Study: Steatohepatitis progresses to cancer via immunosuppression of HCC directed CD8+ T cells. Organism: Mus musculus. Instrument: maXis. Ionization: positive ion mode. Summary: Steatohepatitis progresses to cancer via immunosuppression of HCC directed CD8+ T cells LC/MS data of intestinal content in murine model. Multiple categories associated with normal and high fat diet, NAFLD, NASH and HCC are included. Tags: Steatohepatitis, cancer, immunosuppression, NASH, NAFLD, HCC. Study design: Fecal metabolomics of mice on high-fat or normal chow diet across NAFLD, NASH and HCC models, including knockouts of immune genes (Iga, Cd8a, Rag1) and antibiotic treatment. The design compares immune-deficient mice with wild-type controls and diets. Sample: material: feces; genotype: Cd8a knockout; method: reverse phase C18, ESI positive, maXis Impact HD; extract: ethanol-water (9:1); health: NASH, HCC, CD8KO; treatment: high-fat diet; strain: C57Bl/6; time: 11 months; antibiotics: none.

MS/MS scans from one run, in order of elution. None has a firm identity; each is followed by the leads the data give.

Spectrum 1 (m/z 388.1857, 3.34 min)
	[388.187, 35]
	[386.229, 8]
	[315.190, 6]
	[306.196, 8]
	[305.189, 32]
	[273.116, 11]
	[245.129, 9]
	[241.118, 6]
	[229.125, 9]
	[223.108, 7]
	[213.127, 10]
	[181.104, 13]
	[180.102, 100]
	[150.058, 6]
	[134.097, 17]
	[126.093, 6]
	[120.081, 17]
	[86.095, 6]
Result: Ion C20H26N3O5+, likely [M+H]+ of C20H25N3O5; structure open. A better scan would help confirm this.
Peaks: 120.081 = C8H10N+; 134.097 = C9H12N+; 180.102 = C10H14NO2+; 223.108 = C11H15N2O3+; 229.125 = C15H17O2+; 241.118 = C11H17N2O4+; 245.129 = C14H17N2O2+; 273.116 = C19H15NO+•; 388.187 = precursor

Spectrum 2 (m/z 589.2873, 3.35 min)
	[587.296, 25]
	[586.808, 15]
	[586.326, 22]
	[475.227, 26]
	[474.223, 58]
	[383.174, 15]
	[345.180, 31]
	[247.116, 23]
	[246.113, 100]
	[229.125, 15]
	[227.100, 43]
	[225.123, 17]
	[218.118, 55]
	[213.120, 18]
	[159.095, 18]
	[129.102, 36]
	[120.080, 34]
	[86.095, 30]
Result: Ion C29H41N4O9+, likely [M+H]+ of C29H40N4O9; structure open. A better scan would help confirm this.
Peaks: 120.080 = C8H10N+; 129.102 = C6H13N2O+; 213.120 = C5H17N4O5+; 218.118 = C13H16NO2+; 225.123 = C11H17N2O3+; 227.100 = C5H15N4O6+; 246.113 = C14H16NO3+; 474.223 = C24H32N3O7+

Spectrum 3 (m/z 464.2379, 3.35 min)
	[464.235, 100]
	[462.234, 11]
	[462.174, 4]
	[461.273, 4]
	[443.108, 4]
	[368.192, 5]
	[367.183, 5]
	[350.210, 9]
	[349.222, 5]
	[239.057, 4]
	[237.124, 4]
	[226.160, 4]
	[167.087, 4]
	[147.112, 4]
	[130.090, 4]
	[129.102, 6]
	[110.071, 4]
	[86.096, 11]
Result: The ion is C21H35N3NaO7+. Likely class: Carboxylic acids and derivatives. This ion alone may not settle the call.
Peaks: 86.096 = C5H12N+; 110.071 = C5H8N3+; 129.102 = C6H13N2O+; 147.112 = C6H15N2O2+; 167.087 = C13H11+; 226.160 = C16H20N+; 237.124 = C12H17N2O3+; 239.057 = C11H11O6+; 349.222 = C17H33O7+; 350.210 = C18H28N3O4+; 367.183 = C16H28N2NaO6+; 464.235 = precursor

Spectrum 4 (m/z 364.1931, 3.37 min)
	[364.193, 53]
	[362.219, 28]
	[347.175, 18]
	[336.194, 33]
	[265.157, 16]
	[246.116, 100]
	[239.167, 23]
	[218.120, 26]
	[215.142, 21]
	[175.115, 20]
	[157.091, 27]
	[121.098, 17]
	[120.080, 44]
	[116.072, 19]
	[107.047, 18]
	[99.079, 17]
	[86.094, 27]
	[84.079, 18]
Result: Small ions: 116.072 C5H10NO2+. No formula scored well. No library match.

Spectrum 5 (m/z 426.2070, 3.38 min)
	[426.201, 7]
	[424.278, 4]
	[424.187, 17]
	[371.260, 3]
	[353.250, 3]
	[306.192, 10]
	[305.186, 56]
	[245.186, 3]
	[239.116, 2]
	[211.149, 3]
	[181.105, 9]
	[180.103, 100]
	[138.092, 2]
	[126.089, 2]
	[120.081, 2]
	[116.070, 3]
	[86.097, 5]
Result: Ranked ion formulas (unconfirmed): C20H32N3O5S+ (74% of fragment height). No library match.

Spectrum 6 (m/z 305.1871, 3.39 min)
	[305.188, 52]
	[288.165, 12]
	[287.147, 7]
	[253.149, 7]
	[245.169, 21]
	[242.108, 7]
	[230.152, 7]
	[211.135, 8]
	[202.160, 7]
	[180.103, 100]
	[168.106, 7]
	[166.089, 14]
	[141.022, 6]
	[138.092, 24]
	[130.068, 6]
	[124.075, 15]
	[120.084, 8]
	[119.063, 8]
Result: Ion C17H25N2O3+, likely [M+H]+ of C17H24N2O3; structure open.
Peaks: 124.075 = C7H10NO+; 138.092 = C8H12NO+; 180.103 = C10H14NO2+; 202.160 = C14H20N+; 211.135 = C12H19O3+; 305.188 = precursor

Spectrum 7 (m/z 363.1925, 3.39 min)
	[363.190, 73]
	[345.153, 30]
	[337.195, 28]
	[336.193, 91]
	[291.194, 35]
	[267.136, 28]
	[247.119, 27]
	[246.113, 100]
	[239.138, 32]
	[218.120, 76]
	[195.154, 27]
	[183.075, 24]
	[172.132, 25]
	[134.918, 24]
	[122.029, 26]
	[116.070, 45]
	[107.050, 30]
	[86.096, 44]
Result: Best ion formula, uncertain: C19H27N2O5+.

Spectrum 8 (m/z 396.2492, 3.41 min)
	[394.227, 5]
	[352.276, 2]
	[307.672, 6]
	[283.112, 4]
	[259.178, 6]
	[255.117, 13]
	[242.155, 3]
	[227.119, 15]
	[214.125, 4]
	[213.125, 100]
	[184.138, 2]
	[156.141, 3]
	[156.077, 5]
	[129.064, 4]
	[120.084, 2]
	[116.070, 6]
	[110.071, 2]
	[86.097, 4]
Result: Ion C20H34N3O5+, likely [M+H]+ of C20H33N3O5; structure open. Likely class: Polypeptides. A better scan would help confirm this.
Possible structures for C20H33N3O5 [M+H]+ (probability): CCCC(=O)NC(C(=O)N1CCCC1C(=O)N1CCCC1C(=O)O)C(C)CC (in silico) (13%); other (87%)
Peaks: 86.097 = C5H12N+; 116.070 = C5H10NO2+; 156.077 = C6H10N3O2+; 213.125 = C10H17N2O3+

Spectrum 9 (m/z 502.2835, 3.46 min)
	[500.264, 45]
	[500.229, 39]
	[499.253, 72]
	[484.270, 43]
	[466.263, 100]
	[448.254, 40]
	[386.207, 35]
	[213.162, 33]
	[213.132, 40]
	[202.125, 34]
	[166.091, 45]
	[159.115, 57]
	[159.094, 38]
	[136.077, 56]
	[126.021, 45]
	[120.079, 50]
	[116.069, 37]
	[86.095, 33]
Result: Best ion formula, uncertain: C25H44NO7S+. A better scan would help confirm this.

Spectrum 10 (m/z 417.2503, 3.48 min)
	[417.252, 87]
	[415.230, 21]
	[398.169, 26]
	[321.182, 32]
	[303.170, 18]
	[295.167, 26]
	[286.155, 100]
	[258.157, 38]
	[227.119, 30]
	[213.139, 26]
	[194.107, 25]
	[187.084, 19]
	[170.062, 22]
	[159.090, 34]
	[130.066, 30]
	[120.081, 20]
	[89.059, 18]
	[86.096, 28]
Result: Ion C22H33N4O4+, likely [M+H]+ of C22H32N4O4; structure open.
Possible structures for C22H32N4O4 [M+H]+ (probability): CC(C)CC(NC(=O)C(NC(=O)C(N)Cc1c[nH]c2ccccc12)C(C)C)C(=O)O (14%); CCC(C)C(NC(=O)C(Cc1c[nH]c2ccccc12)NC(=O)C(N)C(C)C)C(=O)O (10%); CCC(C)C(NC(=O)C(NC(=O)C(N)Cc1c[nH]c2ccccc12)C(C)C)C(=O)O (9%); CC(C)CC(NC(=O)C(Cc1c[nH]c2ccccc12)NC(=O)C(N)C(C)C)C(=O)O (7%); other (60%)
Peaks: 86.096 = C5H12N+; 120.081 = C8H10N+; 130.066 = C9H8N+; 194.107 = C10H14N2O2+•; 213.139 = C14H17N2+; 227.119 = C14H15N2O+; 286.155 = C16H20N3O2+; 295.167 = C15H23N2O4+; 303.170 = C17H23N2O3+; 321.182 = C17H25N2O4+; 417.252 = precursor

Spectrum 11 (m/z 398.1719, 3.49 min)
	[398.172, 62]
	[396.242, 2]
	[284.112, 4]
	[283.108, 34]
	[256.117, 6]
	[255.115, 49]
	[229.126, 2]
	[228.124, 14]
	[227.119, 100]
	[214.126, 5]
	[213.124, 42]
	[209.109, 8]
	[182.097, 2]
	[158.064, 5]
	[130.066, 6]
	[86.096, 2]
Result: Ion C21H24N3O5+, likely [M+H]+ of C21H23N3O5; structure open.
Possible structures for C21H23N3O5 [M+H]+ (probability): O=C(Cc1c[nH]c2ccccc12)C(=O)N1CCCC1C(=O)N1CCCC1C(=O)O (in silico) (21%); other (79%)
Peaks: 130.066 = C9H8N+; 209.109 = C14H13N2+; 213.124 = C10H17N2O3+; 227.119 = C14H15N2O+; 255.115 = C15H15N2O2+; 283.108 = C16H15N2O3+; 398.172 = precursor

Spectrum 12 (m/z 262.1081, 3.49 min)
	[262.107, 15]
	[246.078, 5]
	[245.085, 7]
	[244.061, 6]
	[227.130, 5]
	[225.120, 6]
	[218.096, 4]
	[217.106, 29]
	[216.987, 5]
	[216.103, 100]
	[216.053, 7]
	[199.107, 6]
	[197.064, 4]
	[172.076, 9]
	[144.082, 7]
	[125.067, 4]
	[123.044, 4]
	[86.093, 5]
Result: Ion C14H16NO4+, likely [M+H]+ of C14H15NO4; structure open.
Peaks: 123.044 = C7H7O2+; 144.082 = C10H10N+; 172.076 = C11H10NO+; 216.103 = C13H14NO2+; 246.078 = C13H12NO4+; 262.107 = precursor

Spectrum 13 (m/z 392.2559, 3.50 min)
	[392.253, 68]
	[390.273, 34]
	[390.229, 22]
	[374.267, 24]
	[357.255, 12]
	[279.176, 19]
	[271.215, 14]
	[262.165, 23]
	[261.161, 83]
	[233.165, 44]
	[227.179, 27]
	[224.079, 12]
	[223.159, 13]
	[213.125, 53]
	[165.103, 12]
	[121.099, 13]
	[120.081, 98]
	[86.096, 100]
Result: Best ion formula, uncertain: C21H34N3O4+.
Possible structures for C21H33N3O4 [M+H]+ (probability): Ile-Phe-Ile, CCC(C)C(N)C(=O)NC(Cc1ccccc1)C(=O)NC(C(=O)O)C(C)CC (9%); Ile-Phe-Leu, CCC(C)C(N)C(=O)NC(Cc1ccccc1)C(=O)NC(CC(C)C)C(=O)O (8%); Leu-Phe-Ile, CCC(C)C(NC(=O)C(Cc1ccccc1)NC(=O)C(N)CC(C)C)C(=O)O (7%); Leu-Phe-Leu, CC(C)CC(N)C(=O)NC(Cc1ccccc1)C(=O)NC(CC(C)C)C(=O)O (6%); Phe-Ile-Leu, CCC(C)C(NC(=O)C(N)Cc1ccccc1)C(=O)NC(CC(C)C)C(=O)O (4%); other (66%)
Peaks: 86.096 = C5H12N+; 120.081 = C8H10N+; 121.099 = C4H13N2O2+; 165.103 = C9H13N2O+; 213.125 = C10H17N2O3+; 223.159 = C13H21NO2+•; 224.079 = C10H12N2O4+•; 227.179 = C17H23+; 233.165 = C14H21N2O+; 261.161 = C15H21N2O2+; 279.176 = C20H23O+; 392.253 = precursor

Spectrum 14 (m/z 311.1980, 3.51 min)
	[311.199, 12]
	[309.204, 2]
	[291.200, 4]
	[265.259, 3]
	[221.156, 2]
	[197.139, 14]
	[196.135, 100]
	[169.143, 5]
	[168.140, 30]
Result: Ion C16H27N2O4+, likely [M+H]+ of C16H26N2O4; structure open. Likely class: Carboxylic acids and derivatives.
Possible structures for C16H26N2O4 [M+H]+ (probability): CC(C)(C)CC(=O)N1CCCC1C(=O)N1CCC(C(=O)O)C1 (13%); CCCCCC(=O)N1CCCC1C(=O)N1CCCC1C(=O)O (in silico) (6%); other (81%)
Peaks: 168.140 = C10H18NO+; 196.135 = C11H18NO2+; 311.199 = precursor

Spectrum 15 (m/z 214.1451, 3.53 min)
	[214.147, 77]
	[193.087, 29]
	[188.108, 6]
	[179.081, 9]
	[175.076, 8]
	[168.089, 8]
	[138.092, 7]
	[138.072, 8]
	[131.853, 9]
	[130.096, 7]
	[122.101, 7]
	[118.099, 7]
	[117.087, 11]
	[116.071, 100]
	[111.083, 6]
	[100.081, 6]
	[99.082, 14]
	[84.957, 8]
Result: Small ions: 116.071 C5H10NO2+. Ranked ion formulas (unconfirmed): C11H20NO3+ (27% of fragment height). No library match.

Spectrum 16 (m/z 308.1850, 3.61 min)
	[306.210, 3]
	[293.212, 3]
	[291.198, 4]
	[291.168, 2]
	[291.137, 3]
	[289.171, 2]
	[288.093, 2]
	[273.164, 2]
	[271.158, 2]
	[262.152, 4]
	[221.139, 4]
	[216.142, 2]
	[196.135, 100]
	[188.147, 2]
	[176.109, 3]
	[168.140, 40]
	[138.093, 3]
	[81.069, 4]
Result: Best ion formula, uncertain: C17H26NO4+.
Possible structures for C17H25NO4 [M+H]+ (probability): CC(NC(=O)C1CC(C(=O)O)CCC1C(C)C)c1ccco1 (in silico) (8%); O=C(C1CCCO1)N1CCCCCC1CC(O)c1ccco1 (7%); CC1CCC(C(C)C(=O)O)C(C(=O)NC(C)c2ccco2)C1 (in silico) (4%); other (81%)
Peaks: 168.140 = C10H18NO+; 196.135 = C11H18NO2+

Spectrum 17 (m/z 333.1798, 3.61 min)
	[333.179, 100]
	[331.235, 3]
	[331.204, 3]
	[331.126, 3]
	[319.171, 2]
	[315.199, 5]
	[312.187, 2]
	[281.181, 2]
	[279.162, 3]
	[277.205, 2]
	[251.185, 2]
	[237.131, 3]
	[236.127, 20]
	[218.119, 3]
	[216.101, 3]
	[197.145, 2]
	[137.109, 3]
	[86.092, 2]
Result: Best ion formula, uncertain: C16H26N2NaO4+. A better scan would help confirm this.
Peaks: 137.109 = C8H13N2+; 218.119 = C13H16NO2+; 236.127 = C11H19NNaO3+; 279.162 = C16H23O4+; 333.179 = precursor

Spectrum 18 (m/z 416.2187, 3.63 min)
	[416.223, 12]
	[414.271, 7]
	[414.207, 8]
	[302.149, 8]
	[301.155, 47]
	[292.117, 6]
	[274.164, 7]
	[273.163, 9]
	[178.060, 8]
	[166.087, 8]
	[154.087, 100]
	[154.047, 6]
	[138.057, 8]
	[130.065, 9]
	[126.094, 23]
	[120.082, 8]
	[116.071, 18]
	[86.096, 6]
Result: Ion C22H30N3O5+, likely [M+H]+ of C22H29N3O5; structure open. A better scan would help confirm this.
Possible structures for C22H29N3O5 [M+H]+ (probability): CCC(=O)N1CCCC1C(=O)NC(Cc1ccccc1)C(=O)N1CCCC1C(=O)O (in silico) (10%); other (90%)
Peaks: 86.096 = C5H12N+; 116.071 = C5H10NO2+; 120.082 = C8H10N+; 130.065 = C9H8N+; 154.087 = C8H12NO2+; 166.087 = C9H12NO2+; 274.164 = C13H24NO5+; 292.117 = C15H18NO5+; 301.155 = C17H21N2O3+; 302.149 = C16H20N3O3+; 416.223 = precursor

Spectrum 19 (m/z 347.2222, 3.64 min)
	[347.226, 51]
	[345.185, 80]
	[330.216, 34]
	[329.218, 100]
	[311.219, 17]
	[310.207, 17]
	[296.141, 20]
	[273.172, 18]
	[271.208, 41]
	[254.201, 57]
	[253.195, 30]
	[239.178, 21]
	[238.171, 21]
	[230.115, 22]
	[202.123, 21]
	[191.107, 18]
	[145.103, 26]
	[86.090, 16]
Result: Small ions: 145.103 C11H13+. No formula scored well. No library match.

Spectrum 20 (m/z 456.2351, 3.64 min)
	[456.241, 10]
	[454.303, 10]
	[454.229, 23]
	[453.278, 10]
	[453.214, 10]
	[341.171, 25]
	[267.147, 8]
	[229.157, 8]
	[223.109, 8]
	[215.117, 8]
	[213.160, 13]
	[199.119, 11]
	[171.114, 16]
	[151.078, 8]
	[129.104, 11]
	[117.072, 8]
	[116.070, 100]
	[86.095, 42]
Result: Small ions: 129.104 C6H13N2O+, 116.070 C5H10NO2+, 86.095 C5H12N+. No formula scored well. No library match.

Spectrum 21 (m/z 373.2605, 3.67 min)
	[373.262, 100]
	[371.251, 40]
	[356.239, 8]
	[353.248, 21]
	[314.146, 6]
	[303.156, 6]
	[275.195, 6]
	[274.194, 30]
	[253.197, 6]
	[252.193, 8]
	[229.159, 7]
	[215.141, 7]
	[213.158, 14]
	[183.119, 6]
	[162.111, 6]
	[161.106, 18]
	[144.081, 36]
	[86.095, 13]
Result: The ion is C21H33N4O2+. A better scan would help confirm this.

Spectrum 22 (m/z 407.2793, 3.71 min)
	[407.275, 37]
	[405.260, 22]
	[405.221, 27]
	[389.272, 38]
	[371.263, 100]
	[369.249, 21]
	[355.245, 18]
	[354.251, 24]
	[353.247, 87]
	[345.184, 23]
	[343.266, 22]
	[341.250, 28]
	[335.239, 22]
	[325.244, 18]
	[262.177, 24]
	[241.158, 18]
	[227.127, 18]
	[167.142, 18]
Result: Precursor loses 3 H2O to 353.247, CH2O2 + H2O to 343.266. No formula scored well. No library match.

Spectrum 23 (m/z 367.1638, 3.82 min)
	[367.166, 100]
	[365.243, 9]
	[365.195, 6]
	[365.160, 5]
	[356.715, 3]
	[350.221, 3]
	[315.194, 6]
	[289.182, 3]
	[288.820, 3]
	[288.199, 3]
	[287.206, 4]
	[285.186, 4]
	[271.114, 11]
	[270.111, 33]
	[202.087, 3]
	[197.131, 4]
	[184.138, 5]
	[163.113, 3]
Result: Best ion formula, uncertain: C19H24N2NaO4+. A better scan would help confirm this.

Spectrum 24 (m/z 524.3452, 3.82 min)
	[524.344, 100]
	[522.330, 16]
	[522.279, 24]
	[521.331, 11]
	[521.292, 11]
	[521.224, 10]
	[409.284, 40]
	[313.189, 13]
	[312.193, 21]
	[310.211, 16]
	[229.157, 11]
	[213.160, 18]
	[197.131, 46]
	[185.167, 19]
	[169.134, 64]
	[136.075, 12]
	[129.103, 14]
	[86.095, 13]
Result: Best ion formula, uncertain: C26H46N5O6+.
Possible structures for C26H45N5O6 [M+H]+ (probability): CC(C)CC(NC(=O)C(N)C(C)C)C(=O)N1CCCC1C(=O)NC(C(=O)N1CCCC1C(=O)O)C(C)C (21%); CC(C)CC(NC(=O)C(NC(=O)C1CCCN1C(=O)C(N)C(C)C)C(C)C)C(=O)N1CCCC1C(=O)O (9%); other (70%)
Peaks: 86.095 = C5H12N+; 129.103 = C6H13N2O+; 136.075 = C6H8N4+•; 169.134 = C9H17N2O+; 185.167 = C10H21N2O+; 213.160 = C11H21N2O2+; 229.157 = C14H19N3+•; 312.193 = C15H26N3O4+; 409.284 = C21H37N4O4+; 524.344 = precursor

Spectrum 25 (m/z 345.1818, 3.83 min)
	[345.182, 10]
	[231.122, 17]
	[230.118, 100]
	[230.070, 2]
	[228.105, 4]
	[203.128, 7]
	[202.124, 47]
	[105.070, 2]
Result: Ion C19H25N2O4+, likely [M+H]+ of C19H24N2O4; structure open.
Possible structures for C19H24N2O4 [M+H]+ (probability): CC(C)C(NC(=O)C=Cc1ccccc1)C(=O)N1CCCC1C(=O)O (16%); O=C(O)C1CCCN1C(=O)C1CCCN1C(=O)CCc1ccccc1 (in silico) (7%); other (77%)
Peaks: 202.124 = C13H16NO+; 230.118 = C14H16NO2+; 345.182 = precursor
